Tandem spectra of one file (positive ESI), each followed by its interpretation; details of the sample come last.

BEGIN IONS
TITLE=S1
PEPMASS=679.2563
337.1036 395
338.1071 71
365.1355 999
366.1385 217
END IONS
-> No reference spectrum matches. Formula candidates: C28H43N2O17+, score 0.10. Retention time: 11.3 min.

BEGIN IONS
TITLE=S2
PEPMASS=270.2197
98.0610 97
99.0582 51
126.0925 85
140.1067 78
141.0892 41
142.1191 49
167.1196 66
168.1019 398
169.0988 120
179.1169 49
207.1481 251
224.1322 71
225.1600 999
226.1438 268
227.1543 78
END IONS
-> Likely formula C14H27N3O2 ([M+H]+, ion C14H28N3O2+). Estimated probability 0.86. Retention time: 13.8 min.
Peak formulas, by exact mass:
225.1600 = C12H21N2O2+
207.1481 = C12H19N2O+
169.0988 = C8H13N2O2+
168.1019 = C9H14NO2+
167.1196 = C9H15N2O+
140.1067 = C8H14NO+
126.0925 = C7H12NO+
98.0610 = C5H8NO+

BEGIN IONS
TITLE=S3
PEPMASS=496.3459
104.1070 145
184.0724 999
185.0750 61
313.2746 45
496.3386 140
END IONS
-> Composition C24H51NO7P+; not identified further. A better scan would help confirm this. Estimated probability 0.94. Retention time: 14.4 min.
Peak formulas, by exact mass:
496.3386 = C24H51NO7P+ precursor
313.2746 = C19H37O3+
184.0724 = C5H15NO4P+
104.1070 = C5H14NO+

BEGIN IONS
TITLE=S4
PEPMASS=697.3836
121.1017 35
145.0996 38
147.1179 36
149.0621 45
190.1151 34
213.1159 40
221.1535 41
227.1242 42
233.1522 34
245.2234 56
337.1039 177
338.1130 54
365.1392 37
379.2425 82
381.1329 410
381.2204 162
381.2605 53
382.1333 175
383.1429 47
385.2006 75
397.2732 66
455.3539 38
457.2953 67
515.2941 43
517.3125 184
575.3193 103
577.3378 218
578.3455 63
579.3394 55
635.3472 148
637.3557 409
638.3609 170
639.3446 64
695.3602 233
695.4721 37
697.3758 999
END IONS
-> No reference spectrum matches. Formula candidates: C36H57O13+, score 0.11. By mass alone: 121.1017 C9H13+. Retention time: 10.9 min.

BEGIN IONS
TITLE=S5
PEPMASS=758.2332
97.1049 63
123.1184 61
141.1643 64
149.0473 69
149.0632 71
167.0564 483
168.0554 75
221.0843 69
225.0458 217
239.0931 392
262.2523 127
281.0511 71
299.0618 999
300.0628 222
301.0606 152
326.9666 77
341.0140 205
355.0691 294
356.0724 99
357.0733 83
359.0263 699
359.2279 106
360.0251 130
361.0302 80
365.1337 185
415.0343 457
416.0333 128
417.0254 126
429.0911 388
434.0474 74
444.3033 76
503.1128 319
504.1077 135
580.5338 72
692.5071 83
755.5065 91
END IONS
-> Likely siloxane background ion. Estimated probability 0.95. Retention time: 13.1 min.

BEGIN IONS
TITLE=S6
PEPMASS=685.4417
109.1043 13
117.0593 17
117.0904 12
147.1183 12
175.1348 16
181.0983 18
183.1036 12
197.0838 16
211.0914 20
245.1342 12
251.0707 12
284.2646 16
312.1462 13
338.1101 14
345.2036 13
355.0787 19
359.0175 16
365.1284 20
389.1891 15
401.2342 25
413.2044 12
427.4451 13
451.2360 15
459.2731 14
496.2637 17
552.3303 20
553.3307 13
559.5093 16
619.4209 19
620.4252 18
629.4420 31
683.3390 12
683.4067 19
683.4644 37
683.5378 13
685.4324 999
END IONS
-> Ion formula probably C42H63NaO4P+. This ion alone may not settle the call. Retention time: 12.7 min.

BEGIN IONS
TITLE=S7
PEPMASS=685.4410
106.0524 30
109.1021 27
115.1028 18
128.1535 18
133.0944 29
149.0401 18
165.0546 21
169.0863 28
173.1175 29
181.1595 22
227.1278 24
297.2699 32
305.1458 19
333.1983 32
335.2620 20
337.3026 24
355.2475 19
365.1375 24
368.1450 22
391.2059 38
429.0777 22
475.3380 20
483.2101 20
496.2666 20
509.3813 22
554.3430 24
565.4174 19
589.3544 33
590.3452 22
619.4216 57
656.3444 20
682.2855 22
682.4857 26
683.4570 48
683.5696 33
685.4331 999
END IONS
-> Ion formula probably C42H63NaO4P+. This ion alone may not settle the call. Retention time: 12.8 min.

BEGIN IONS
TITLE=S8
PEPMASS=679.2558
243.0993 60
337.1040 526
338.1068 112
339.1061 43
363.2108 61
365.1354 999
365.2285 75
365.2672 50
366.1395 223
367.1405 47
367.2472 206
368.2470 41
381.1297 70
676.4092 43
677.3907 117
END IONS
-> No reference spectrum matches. Formula candidates: C40H39O10+, score 0.26. Retention time: 11.0 min.

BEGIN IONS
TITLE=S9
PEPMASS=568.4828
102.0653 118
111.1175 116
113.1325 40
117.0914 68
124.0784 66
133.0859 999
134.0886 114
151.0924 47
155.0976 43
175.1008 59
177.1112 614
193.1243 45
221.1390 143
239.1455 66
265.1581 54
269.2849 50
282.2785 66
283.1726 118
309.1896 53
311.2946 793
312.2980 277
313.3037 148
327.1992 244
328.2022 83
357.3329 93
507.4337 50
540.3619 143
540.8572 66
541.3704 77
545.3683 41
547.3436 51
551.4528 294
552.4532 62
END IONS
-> Likely formula C30H62O8 ([M+NH4]+, ion C30H66NO8+). Estimated probability 0.89. Retention time: 13.3 min.
Peak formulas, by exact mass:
551.4528 = C30H63O8+
327.1992 = C14H31O8+
311.2946 = C20H39O2+
309.1896 = C14H29O7+
282.2785 = C18H36NO+
269.2849 = C18H37O+
193.1243 = C12H17O2+
117.0914 = C6H13O2+
113.1325 = C8H17+
111.1175 = C8H15+
Candidates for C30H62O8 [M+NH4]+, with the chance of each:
CCCCCCCCCCCCCCCCOCCOCCOCCOCCOCCOCCOCCO (0.48)
none of these (0.52)

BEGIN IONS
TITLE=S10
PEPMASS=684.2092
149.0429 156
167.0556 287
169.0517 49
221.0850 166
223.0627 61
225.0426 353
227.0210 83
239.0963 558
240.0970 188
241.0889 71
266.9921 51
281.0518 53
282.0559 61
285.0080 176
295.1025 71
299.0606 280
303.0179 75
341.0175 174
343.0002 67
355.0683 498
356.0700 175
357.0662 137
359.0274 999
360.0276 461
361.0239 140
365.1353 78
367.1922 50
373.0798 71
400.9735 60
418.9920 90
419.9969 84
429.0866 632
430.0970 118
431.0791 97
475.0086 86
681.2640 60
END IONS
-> Likely siloxane background ion. Estimated probability 0.95. Retention time: 13.7 min.

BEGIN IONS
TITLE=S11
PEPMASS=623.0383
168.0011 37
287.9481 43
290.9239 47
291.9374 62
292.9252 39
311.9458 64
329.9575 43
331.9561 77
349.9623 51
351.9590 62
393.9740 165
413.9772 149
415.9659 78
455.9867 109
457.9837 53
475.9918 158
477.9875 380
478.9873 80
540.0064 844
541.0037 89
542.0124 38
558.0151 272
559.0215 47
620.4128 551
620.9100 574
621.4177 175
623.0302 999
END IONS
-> Likely inorganic or metal-containing ion. Estimated probability 0.80. Retention time: 14.4 min.

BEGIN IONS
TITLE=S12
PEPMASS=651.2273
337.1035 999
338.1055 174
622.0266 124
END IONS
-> [2M+Na]+ of C18H18O5; best candidate, uncertain: Diethylene glycol dibenzoate, O=C(OCCOCCOC(=O)c1ccccc1)c1ccccc1. This ion alone may not settle the call. Estimated probability 0.64. Retention time: 16.7 min.

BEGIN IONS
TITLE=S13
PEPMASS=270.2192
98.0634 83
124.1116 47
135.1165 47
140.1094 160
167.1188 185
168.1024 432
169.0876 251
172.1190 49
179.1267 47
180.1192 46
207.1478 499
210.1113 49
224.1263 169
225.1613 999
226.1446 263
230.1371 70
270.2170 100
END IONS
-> Ion formula probably C14H28N3O2+. Estimated probability 0.86. Retention time: 13.8 min.
Peak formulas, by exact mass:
270.2170 = C14H28N3O2+ precursor
225.1613 = C12H21N2O2+
207.1478 = C12H19N2O+
168.1024 = C9H14NO2+
167.1188 = C9H15N2O+
135.1165 = C10H15+
124.1116 = C8H14N+

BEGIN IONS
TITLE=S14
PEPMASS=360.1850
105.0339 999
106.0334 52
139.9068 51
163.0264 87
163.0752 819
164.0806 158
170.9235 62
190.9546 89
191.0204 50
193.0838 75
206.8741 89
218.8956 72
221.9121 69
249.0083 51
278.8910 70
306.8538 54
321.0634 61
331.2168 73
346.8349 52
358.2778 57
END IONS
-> [M+NH4]+ of C20H22O5; a weak lead is Di(propylene glycol) dibenzoate, CC(COCC(C)OC(=O)c1ccccc1)OC(=O)c1ccccc1 or something close to it. A better scan would help confirm this. Estimated probability 0.50. Retention time: 16.8 min.
Peak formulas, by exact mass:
193.0838 = C11H13O3+
163.0752 = C10H11O2+
105.0339 = C7H5O+
Candidates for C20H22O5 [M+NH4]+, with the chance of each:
Di(propylene glycol) dibenzoate, CC(COCC(C)OC(=O)c1ccccc1)OC(=O)c1ccccc1 (0.34)
2-(2-benzoyloxypropoxy)propyl benzoate, CC(COC(=O)c1ccccc1)OCC(C)OC(=O)c1ccccc1 (0.08)
2-(1-benzoyloxypropan-2-yloxy)propyl benzoate, CC(COC(=O)c1ccccc1)OC(C)COC(=O)c1ccccc1 (0.03)
none of these (0.55)

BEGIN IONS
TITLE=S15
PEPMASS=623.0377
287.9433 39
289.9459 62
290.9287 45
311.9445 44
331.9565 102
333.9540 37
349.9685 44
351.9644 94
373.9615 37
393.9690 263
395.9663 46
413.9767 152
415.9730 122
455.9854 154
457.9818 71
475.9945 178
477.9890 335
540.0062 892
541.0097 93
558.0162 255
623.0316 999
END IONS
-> Likely inorganic or metal-containing ion. A better scan would help confirm this. Estimated probability 0.74. Retention time: 14.6 min.

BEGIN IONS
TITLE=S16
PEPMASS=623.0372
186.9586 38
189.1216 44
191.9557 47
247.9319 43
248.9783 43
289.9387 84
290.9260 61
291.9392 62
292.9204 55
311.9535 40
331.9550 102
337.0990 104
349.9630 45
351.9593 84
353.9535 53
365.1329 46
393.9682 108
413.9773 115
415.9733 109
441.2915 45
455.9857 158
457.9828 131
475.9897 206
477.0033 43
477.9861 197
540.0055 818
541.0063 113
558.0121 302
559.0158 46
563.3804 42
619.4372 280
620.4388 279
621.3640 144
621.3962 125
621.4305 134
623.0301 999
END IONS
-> Likely inorganic or metal-containing ion. A better scan would help confirm this. Estimated probability 0.70. Retention time: 12.1 min.

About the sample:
Study organism: Colostethus panamansis
Instrument: maXis
Medium: R2A broth
Setting: dorsal skin
Extract: ethyl acetate
Title: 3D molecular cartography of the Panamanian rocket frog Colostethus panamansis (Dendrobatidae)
